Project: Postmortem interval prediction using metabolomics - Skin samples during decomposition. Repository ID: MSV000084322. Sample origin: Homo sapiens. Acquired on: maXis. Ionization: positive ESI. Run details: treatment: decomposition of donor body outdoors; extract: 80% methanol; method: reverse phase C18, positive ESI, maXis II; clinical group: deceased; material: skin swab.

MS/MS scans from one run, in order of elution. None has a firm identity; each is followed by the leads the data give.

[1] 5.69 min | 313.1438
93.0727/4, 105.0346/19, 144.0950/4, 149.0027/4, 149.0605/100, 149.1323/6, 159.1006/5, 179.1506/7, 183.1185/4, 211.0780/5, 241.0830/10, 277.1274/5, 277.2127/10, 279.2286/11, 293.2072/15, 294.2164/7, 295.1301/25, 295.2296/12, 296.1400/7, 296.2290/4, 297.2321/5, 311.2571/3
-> Ion formula probably C19H21O4+. Estimated probability 0.64.
Peak assignments: m/z 105.0346 C7H5O+; m/z 149.0605 C9H9O2+; m/z 149.1323 C11H17+; m/z 159.1006 C8H15O3+; m/z 183.1185 C14H15+; m/z 295.1301 C19H19O3+ (loss of H2O)

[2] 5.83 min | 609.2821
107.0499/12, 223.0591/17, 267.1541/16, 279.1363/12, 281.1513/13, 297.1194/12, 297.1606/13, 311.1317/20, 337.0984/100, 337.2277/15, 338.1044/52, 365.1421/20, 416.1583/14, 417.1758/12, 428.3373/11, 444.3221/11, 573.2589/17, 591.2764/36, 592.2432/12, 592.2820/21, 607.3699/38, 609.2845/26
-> Precursor loses H2O to 591.2764, 2 H2O to 573.2589. No formula scored well. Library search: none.

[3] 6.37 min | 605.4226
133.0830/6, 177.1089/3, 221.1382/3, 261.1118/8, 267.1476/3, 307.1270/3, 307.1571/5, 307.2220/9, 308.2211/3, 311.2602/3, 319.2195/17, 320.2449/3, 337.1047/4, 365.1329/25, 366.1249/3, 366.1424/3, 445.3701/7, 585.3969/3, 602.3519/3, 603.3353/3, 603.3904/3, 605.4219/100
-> Ion formula probably C30H62NaO10+.

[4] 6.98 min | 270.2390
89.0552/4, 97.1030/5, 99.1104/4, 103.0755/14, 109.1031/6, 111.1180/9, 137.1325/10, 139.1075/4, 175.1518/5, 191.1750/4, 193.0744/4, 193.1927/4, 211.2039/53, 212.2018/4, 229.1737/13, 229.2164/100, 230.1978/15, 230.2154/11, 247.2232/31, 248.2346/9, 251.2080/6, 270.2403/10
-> Ion formula probably C16H32NO2+. A better scan would help confirm this. Estimated probability 0.71.
Peak assignments: m/z 97.1030 C7H13+; m/z 103.0755 C5H11O2+; m/z 111.1180 C8H15+; m/z 137.1325 C10H17+; m/z 211.2039 C14H27O+ (loss of C2H5NO); m/z 212.2018 C13H26NO+ (loss of C3H6O); m/z 229.2164 C14H29O2+ (loss of C2H3N); m/z 270.2403 C16H32NO2+ precursor

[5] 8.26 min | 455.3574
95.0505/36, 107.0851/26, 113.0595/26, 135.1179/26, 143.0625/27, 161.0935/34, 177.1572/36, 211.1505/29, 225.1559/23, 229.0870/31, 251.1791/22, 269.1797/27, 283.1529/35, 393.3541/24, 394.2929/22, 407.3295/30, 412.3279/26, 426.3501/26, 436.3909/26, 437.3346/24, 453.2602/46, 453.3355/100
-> Small ions: 135.1179 C10H15+. No formula scored well. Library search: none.
